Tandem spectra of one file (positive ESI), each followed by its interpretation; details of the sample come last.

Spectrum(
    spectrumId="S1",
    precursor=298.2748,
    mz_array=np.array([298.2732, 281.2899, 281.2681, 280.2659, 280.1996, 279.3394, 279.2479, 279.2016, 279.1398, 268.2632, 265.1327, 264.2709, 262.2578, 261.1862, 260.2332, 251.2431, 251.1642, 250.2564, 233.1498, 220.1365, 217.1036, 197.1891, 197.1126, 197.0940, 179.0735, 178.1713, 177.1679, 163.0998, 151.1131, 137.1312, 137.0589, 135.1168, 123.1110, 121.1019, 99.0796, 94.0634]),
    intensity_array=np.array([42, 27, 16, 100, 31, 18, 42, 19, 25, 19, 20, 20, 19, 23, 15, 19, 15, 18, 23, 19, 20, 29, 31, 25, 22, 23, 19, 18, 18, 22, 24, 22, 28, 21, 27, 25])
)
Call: Ion formula probably C18H36NO2+. Observed at 4.8 min.

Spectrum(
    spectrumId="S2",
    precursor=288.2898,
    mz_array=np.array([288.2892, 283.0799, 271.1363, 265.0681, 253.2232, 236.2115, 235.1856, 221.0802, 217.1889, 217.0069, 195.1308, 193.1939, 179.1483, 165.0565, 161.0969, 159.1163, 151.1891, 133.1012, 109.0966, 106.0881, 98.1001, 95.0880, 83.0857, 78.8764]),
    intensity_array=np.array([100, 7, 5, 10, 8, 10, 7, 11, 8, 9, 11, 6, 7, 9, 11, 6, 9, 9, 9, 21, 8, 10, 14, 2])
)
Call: Ion formula probably C17H38NO2+. A better scan would help confirm this. Observed at 4.8 min.

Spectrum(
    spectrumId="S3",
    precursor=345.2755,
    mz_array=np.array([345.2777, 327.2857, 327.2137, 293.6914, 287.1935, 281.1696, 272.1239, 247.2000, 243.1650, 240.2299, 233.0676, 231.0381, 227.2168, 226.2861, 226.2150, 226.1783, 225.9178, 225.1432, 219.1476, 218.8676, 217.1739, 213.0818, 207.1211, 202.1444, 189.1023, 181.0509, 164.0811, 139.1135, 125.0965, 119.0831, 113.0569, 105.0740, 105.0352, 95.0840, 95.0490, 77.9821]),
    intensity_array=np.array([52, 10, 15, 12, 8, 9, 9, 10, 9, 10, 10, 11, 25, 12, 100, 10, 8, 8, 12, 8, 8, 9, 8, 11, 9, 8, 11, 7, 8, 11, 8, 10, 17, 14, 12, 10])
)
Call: Ion formula probably C18H37N2O4+. A better scan would help confirm this. (p = 0.72). Observed at 4.6 min.
Possible structures for C18H36N2O4 [M+H]+ (probability): CCCCCCCCCCCC(=O)NCCN(CCO)CC(=O)O: 0.32 | other: 0.68
Peak assignments: 345.2777 precursor | 287.1935 C14H27N2O4+ loss of C4H10 | 247.2000 C12H27N2O3+ loss of C6H10O | 240.2299 C15H30NO+ | 226.2150 C14H28NO+ | 226.1783 C13H24NO2+ | 202.1444 C10H20NO3+ | 139.1135 C9H15O+ | 125.0965 C8H13O+ | 119.0831 C4H11N2O2+ | 105.0352 C7H5O+ | 95.0840 C7H11+ | 95.0490 C6H7O+

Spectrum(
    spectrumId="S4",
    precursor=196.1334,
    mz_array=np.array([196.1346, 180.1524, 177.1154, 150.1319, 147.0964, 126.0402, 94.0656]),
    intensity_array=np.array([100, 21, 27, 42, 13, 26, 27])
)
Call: Ion formula probably C11H18NO2+. Observed at 4.7 min.

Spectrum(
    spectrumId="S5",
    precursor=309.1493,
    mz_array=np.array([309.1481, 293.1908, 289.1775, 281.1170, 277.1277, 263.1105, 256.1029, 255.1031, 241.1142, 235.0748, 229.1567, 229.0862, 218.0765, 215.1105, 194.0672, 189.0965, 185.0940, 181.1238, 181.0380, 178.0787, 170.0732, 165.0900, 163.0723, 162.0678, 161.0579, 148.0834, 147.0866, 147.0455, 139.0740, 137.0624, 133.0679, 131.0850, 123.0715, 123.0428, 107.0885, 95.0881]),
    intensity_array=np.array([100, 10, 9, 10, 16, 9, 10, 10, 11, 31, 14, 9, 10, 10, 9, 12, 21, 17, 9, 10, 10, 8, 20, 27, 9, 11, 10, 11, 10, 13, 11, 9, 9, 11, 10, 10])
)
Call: Ion formula probably C20H21O3+. A better scan would help confirm this. Observed at 4.8 min.

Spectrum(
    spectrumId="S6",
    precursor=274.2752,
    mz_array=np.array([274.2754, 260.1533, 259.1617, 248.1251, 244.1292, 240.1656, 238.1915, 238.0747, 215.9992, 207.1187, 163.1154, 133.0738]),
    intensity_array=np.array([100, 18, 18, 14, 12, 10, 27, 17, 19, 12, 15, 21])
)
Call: Ion formula probably C16H36NO2+. A better scan would help confirm this. Much of the strong signal is not assigned to this ion. Observed at 4.7 min.

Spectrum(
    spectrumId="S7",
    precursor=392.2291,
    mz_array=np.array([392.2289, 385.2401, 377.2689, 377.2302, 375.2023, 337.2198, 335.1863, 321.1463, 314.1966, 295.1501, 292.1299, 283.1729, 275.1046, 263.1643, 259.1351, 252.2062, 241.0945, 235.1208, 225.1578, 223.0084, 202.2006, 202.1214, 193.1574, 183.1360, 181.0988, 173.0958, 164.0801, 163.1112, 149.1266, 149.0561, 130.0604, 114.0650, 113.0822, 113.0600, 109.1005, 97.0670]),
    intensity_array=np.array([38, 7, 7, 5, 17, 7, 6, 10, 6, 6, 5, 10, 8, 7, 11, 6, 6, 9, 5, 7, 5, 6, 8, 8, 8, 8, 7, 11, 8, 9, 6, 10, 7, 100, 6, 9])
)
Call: Neutral losses: NH3 to 375.2023. No confident formula. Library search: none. Observed at 4.6 min.

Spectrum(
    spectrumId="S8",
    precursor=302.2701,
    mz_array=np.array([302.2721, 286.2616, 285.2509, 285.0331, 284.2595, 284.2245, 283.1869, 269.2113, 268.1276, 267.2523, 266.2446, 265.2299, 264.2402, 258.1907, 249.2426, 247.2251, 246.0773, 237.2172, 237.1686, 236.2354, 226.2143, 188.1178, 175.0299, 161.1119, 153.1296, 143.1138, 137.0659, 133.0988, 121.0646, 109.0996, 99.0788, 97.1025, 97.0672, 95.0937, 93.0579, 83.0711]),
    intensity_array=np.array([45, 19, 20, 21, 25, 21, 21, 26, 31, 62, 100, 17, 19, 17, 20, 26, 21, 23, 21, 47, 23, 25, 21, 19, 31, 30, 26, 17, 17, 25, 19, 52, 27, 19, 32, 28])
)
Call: Ion formula probably C17H36NO3+. A better scan would help confirm this. Observed at 4.5 min.

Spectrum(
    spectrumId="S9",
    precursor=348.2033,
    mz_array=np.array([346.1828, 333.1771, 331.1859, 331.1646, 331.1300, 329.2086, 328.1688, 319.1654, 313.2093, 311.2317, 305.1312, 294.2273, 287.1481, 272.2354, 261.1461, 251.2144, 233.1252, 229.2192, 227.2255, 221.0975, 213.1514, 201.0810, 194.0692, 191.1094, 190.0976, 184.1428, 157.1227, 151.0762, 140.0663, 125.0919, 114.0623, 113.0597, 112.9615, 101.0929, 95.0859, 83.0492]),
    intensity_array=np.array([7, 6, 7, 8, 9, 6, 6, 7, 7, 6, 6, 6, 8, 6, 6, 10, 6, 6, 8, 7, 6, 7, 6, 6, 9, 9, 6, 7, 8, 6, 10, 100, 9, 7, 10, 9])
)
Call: Likely formula C16H26O7 ([M+NH4]+, ion C16H30NO7+). A better scan would help confirm this. (p = 0.78). Observed at 4.6 min.
Possible structures for C16H26O7 [M+NH4]+ (probability): Tetraethylene glycol dimethacrylate, C=C(C)C(=O)OCCOCCOCCOCCOC(=O)C(=C)C: 0.37 | other: 0.63
Peak assignments: 287.1481 C14H23O6+ loss of C2H7NO | 157.1227 C9H17O2+ | 151.0762 C9H11O2+ | 113.0597 C6H9O2+ | 95.0859 C7H11+ | 83.0492 C5H7O+

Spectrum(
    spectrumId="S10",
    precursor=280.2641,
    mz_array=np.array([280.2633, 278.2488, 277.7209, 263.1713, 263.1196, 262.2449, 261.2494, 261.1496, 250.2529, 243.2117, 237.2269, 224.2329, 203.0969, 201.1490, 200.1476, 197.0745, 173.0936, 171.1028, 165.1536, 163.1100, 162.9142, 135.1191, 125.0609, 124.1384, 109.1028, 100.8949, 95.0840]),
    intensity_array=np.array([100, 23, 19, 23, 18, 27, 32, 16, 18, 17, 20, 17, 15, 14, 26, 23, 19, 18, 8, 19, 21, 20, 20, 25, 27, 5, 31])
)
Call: Ion formula probably C18H34NO+. Much of the strong signal is not assigned to this ion. Observed at 4.8 min.

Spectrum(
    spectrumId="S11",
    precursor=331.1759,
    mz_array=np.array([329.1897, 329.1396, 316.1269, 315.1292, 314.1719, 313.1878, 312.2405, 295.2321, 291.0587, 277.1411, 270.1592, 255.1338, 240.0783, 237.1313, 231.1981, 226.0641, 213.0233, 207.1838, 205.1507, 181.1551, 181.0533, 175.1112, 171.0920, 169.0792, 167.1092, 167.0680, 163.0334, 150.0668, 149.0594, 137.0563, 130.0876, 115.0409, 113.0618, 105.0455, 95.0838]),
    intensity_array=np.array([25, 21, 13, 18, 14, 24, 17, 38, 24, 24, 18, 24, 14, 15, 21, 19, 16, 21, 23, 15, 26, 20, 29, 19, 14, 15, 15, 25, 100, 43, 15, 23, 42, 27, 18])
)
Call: Ion formula probably C16H27O7+. Another ion of the same compound would help confirm this. Much of the strong signal is not assigned to this ion. Observed at 4.6 min.

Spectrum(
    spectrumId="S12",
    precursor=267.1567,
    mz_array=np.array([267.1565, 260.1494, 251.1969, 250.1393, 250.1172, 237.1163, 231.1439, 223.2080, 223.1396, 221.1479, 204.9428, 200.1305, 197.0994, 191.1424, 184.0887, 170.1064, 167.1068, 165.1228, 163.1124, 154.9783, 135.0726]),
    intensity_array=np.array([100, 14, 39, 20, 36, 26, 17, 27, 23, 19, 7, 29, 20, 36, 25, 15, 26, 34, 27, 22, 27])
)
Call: Ion formula probably C15H23O4+. A better scan would help confirm this. Much of the strong signal is not assigned to this ion. Observed at 4.6 min.

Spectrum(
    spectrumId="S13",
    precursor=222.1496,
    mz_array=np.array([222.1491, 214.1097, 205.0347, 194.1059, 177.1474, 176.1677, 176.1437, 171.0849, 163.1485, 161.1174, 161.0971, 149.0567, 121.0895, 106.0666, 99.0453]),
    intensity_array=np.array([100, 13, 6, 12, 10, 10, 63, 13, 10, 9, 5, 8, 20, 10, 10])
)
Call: Ion formula probably C13H20NO2+. (p = 0.73). Observed at 4.8 min.
Peak assignments: 222.1491 precursor | 176.1437 C12H18N+ loss of CH2O2 | 163.1485 C12H19+ loss of CHNO2 | 161.0971 C11H13O+ loss of C2H7NO | 106.0666 C7H8N+ | 99.0453 C5H7O2+

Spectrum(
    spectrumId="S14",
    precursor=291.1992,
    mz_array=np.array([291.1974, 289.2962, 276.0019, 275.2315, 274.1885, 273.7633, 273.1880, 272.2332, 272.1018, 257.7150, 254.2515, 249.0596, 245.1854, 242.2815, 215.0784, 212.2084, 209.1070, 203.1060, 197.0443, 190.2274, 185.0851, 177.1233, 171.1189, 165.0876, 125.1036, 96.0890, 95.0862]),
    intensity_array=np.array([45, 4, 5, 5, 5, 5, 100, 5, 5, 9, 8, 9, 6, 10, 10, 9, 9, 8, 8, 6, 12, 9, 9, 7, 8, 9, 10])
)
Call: Likely formula C15H30O3S ([M+H]+, ion C15H31O3S+). A better scan would help confirm this. (p = 0.71). Observed at 4.8 min.
Peak assignments: 291.1974 precursor | 273.1880 C15H29O2S+ loss of H2O | 171.1189 C10H19S+ | 95.0862 C7H11+

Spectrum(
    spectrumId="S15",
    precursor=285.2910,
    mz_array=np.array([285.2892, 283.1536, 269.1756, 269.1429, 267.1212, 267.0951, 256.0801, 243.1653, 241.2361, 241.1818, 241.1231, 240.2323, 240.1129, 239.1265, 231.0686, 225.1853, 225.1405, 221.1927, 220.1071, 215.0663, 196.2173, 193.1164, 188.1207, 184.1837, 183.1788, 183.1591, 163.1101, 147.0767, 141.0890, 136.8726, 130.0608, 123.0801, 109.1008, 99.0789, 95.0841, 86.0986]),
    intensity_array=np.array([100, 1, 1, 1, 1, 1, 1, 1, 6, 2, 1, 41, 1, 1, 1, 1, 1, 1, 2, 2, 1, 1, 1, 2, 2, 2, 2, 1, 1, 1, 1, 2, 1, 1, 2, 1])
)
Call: Likely formula C17H36N2O ([M+H]+, ion C17H37N2O+). A better scan would help confirm this. (p = 0.75). Observed at 4.7 min.
Possible structures for C17H36N2O [M+H]+ (probability): N-[2-(dimethylamino)ethyl]tridecanamide, CCCCCCCCCCCCC(=O)NCCN(C)C: 0.06 | N-[3-(Dimethylamino)propyl]dodecanamide, CCCCCCCCCCCC(=O)NCCCN(C)C: 0.04 | N-[3-(ethylamino)propyl]dodecanamide, CCCCCCCCCCCC(=O)NCCCNCC: 0.04 | other: 0.86
Peak assignments: 285.2892 precursor | 240.2323 C15H30NO+ loss of C2H7N | 95.0841 C7H11+

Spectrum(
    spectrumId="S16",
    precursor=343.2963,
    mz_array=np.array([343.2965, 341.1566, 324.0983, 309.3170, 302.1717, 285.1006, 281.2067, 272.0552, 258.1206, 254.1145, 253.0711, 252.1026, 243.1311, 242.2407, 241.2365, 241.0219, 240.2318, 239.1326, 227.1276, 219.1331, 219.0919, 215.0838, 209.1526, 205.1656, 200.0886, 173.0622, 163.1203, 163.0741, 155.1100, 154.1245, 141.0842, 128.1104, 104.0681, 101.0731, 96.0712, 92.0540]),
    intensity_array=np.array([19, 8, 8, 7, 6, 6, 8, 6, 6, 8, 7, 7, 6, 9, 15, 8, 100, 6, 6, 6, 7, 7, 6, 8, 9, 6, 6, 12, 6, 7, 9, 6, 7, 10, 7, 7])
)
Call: Ion formula probably C19H39N2O3+. (p = 0.90). Observed at 4.7 min.
Peak assignments: 343.2965 precursor | 240.2318 C15H30NO+ | 163.0741 C10H11O2+ | 154.1245 C9H16NO+

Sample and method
Organism: Homo sapiens
MS platform: maXis
Method: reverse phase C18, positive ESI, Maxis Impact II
Material: skin swab, upper back
Time: Week 11
Clinical group: healthy
Dataset: Lululemon clothes study
Keywords: clothes, beauty
